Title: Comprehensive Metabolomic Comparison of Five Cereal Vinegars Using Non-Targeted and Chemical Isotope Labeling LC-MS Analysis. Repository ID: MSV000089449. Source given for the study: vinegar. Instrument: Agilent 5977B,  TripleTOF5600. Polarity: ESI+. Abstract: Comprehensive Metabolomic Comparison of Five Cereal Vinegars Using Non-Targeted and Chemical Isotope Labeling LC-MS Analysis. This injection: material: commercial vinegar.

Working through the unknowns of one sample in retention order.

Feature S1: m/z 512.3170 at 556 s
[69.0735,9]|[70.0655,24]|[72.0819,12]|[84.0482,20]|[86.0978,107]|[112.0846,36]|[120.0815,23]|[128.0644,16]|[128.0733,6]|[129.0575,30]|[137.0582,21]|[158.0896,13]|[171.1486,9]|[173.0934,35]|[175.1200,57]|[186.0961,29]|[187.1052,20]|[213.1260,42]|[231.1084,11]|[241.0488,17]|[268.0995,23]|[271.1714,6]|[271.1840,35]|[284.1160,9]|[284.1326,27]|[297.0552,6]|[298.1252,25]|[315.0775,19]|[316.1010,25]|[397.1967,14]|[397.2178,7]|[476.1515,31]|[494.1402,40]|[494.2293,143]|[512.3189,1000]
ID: Fragments with one fitting formula: 120.0815 C8H10N+, 86.0978 C5H12N+, 72.0819 C4H10N+, 70.0655 C4H8N+.

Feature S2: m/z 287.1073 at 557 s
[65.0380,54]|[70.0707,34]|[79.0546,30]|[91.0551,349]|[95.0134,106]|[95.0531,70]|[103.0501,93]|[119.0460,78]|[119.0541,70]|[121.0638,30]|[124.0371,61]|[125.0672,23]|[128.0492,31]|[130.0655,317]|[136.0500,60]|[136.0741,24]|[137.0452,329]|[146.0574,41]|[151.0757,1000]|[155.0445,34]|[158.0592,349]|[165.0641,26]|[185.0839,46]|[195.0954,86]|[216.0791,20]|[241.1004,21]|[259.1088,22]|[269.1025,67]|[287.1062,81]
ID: Fragments with one fitting formula: 130.0655 C9H8N+, 95.0134 C5H3O2+, 91.0551 C7H7+.

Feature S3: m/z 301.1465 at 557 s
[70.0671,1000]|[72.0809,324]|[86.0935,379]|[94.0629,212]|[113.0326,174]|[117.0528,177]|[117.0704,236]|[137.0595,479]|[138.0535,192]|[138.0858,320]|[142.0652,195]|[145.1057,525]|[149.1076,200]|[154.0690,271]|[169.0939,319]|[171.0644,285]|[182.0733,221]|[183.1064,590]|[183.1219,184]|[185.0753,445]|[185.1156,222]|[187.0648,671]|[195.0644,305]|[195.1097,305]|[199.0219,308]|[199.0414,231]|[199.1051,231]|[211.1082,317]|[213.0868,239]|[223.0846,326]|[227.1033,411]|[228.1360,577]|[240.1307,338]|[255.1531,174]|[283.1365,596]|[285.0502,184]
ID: Neutral losses: H2O to 283.1365. Fragments with one fitting formula: 142.0652 C10H8N+, 117.0704 C9H9+, 72.0809 C4H10N+.

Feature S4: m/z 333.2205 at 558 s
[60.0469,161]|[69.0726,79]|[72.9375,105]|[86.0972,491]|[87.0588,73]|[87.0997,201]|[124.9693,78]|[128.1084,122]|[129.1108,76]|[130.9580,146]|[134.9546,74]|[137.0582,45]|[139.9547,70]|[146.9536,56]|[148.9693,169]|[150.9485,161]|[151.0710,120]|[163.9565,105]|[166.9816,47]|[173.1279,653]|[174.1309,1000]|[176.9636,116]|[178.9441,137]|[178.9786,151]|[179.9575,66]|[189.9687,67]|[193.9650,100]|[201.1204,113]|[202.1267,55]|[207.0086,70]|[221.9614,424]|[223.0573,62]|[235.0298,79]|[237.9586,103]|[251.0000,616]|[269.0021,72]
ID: The ion is C15H30N3O5+. The selected precursor is its M+1 isotope peak.

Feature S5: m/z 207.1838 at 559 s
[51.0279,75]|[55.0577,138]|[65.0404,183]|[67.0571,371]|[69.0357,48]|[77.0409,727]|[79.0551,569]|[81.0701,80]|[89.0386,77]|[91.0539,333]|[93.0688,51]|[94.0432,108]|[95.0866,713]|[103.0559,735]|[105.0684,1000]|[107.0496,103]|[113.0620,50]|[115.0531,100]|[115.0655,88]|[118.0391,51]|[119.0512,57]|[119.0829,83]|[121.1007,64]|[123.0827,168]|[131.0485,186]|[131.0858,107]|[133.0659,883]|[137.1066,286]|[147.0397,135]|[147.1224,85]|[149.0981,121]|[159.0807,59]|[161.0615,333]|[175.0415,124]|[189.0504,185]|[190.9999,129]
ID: Best ion formula, uncertain: C13H23N2+. This scan alone may not settle the call. Some main peaks are unassigned, so the spectrum may be mixed.

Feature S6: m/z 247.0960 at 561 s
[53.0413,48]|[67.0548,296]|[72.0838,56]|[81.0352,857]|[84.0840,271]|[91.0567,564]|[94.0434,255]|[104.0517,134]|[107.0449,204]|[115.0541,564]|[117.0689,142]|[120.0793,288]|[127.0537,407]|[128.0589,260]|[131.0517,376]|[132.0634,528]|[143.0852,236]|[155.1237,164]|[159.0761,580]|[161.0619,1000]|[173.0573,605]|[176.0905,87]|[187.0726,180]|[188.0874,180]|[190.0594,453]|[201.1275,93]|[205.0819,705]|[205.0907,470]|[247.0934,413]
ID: Neutral losses: C5H8O4 to 115.0541. Fragments with one fitting formula: 115.0541 C9H7+, 67.0548 C5H7+.

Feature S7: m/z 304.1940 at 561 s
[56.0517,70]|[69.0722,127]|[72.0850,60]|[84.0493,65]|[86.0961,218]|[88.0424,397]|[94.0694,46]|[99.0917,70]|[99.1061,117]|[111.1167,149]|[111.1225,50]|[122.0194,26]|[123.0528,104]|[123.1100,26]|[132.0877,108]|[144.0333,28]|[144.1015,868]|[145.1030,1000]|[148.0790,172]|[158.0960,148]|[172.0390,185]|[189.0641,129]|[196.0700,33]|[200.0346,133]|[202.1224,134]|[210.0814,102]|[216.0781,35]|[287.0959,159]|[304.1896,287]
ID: Fragments with one fitting formula: 111.1167 C8H15+, 99.0917 C5H11N2+, 86.0961 C5H12N+.

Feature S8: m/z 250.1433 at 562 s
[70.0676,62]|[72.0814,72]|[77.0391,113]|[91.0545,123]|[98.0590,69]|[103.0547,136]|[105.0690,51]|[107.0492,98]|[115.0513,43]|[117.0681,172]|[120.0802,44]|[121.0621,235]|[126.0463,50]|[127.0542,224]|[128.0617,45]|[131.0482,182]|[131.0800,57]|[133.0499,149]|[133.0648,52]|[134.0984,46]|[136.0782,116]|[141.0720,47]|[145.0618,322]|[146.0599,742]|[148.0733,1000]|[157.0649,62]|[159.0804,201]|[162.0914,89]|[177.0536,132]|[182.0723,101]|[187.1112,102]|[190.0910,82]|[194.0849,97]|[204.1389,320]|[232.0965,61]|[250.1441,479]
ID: The ion is C14H20NO3+. (p = 1.00).
Fragment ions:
- m/z 250.1441 precursor
- m/z 204.1389 C13H18NO+ loss of CH2O2
- m/z 187.1112 C13H15O+ loss of CH5NO2
- m/z 177.0536 C10H9O3+ loss of C4H11N
- m/z 162.0914 C10H12NO+ loss of C4H8O2
- m/z 159.0804 C11H11O+ loss of C3H9NO2
- m/z 157.0649 C11H9O+ loss of C3H11NO2
- m/z 146.0599 C9H8NO+
- m/z 133.0648 C9H9O+
- m/z 131.0482 C9H7O+
- m/z 127.0542 C10H7+
- m/z 120.0802 C8H10N+
- m/z 107.0492 C7H7O+
- m/z 105.0690 C8H9+
- m/z 103.0547 C8H7+
- m/z 98.0590 C5H8NO+
- m/z 91.0545 C7H7+
- m/z 77.0391 C6H5+
- m/z 72.0814 C4H10N+

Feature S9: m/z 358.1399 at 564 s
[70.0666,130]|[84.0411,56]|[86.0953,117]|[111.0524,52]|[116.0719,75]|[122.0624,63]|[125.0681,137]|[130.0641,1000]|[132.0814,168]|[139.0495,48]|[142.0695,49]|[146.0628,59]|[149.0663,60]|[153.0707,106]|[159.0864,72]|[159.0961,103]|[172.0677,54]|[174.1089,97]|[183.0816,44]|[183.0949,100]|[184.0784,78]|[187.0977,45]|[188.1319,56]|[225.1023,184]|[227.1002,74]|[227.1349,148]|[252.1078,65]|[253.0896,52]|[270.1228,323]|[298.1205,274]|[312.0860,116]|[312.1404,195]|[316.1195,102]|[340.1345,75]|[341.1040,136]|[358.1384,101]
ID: Neutral losses: C2H4O2 to 298.1205. Fragments with one fitting formula: 132.0814 C9H10N+, 116.0719 C5H10NO2+, 86.0953 C5H12N+.

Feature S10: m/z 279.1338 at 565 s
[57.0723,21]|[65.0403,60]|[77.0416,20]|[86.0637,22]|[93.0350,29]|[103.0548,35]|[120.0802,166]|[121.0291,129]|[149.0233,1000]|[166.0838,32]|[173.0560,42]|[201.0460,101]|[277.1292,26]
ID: Best ion formula, uncertain: C14H19N2O4+. (p = 0.61).
Fragment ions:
- m/z 173.0560 C6H9N2O4+
- m/z 149.0233 C8H5O3+
- m/z 121.0291 C7H5O2+
- m/z 120.0802 C8H10N+

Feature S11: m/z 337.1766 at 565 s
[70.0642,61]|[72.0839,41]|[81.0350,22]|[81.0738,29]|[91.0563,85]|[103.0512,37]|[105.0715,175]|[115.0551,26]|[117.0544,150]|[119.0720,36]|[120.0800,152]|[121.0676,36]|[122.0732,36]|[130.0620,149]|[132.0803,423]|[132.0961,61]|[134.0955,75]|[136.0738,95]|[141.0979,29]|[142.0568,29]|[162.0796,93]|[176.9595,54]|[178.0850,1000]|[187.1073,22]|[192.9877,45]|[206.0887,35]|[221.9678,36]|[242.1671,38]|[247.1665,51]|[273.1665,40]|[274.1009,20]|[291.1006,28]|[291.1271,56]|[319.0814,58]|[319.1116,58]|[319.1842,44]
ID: Ion C17H25N2O5+, likely [M+H]+ of C17H24N2O5; structure open. (p = 0.72).
Possible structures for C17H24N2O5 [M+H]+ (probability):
- 0.38 CC(C)CC(NC(=O)C(Cc1ccccc1)NCC(=O)O)C(=O)O
- 0.03 CC(C)CC(NC(=O)C(N)Cc1ccc(CC(=O)O)cc1)C(=O)O (in silico)
- 0.59 not listed
Fragment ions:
- m/z 178.0850 C10H12NO2+
- m/z 134.0955 C9H12N+
- m/z 132.0803 C9H10N+
- m/z 120.0800 C8H10N+
- m/z 117.0544 C5H9O3+
- m/z 70.0642 C4H8N+

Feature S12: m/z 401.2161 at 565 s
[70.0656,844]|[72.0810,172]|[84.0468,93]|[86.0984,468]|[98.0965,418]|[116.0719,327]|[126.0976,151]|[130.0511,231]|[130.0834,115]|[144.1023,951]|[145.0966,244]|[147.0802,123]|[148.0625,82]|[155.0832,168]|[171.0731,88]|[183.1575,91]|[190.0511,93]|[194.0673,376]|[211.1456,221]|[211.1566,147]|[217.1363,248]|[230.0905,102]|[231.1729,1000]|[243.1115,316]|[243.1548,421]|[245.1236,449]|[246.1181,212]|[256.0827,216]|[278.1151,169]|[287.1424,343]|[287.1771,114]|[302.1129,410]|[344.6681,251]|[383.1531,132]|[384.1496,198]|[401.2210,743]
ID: Fragments with one fitting formula: 145.0966 C6H13N2O2+, 116.0719 C5H10NO2+, 98.0965 C6H12N+, 72.0810 C4H10N+, 70.0656 C4H8N+.

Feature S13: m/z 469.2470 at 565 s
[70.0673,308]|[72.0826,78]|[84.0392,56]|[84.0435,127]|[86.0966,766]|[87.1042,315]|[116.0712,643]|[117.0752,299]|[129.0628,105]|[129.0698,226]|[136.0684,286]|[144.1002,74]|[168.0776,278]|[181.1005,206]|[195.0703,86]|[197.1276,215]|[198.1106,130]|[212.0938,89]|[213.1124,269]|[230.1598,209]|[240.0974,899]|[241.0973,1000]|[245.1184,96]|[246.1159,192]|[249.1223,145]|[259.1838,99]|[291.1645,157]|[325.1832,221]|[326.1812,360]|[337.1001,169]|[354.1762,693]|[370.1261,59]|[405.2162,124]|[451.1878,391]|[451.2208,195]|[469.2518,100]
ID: Ion C21H34N5O7+, likely [M+H]+ of C21H33N5O7; structure open. The selected precursor is its M+1 isotope peak. (p = 0.88)

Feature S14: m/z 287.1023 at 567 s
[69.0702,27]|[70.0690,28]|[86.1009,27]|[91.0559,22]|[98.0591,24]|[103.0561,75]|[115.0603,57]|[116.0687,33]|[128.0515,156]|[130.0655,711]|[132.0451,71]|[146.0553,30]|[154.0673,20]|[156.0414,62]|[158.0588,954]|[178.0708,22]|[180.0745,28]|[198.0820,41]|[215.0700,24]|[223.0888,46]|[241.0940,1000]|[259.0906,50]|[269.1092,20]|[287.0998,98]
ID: Neutral losses: C5H7NO3 to 158.0588. Fragments with one fitting formula: 130.0655 C9H8N+.

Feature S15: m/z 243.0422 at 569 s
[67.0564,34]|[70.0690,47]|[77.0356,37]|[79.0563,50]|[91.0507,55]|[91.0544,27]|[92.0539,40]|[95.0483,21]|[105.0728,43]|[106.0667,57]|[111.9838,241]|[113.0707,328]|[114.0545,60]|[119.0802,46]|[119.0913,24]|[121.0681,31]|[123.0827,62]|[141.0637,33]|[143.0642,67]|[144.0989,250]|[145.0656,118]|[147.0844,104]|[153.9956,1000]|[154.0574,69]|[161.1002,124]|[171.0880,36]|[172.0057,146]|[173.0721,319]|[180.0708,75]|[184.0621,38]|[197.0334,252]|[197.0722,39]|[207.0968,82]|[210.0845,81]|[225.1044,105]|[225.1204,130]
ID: Best ion formula, uncertain: C9H11N2O4S+. Likely class: Carboxylic acids and derivatives. (p = 0.57).
Possible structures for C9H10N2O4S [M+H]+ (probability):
- 0.38 2-[(2-nitrophenyl)sulfanylamino]propanoic acid, CC(NSc1ccccc1[N+](=O)[O-])C(=O)O
- 0.62 not listed
Fragment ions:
- m/z 172.0057 C6H6NO3S+ loss of C3H5NO
- m/z 153.9956 C6H4NO2S+ loss of C3H7NO2
- m/z 143.0642 C6H11N2S+ loss of C3O4
- m/z 114.0545 C5H8NO2+
- m/z 113.0707 C5H9N2O+
- m/z 91.0507 C2H7N2O2+

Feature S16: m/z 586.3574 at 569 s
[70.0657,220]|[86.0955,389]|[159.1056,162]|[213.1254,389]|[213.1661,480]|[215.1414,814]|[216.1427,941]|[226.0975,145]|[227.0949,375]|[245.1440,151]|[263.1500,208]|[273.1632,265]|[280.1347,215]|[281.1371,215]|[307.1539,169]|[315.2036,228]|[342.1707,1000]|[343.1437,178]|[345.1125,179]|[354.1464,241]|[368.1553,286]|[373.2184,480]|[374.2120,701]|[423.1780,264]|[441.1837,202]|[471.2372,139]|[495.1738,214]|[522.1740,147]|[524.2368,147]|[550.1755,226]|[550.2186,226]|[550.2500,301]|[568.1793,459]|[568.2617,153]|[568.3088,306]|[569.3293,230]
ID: Best ion formula, uncertain: C30H52NO10+. This spectrum alone may not be enough to confirm it.
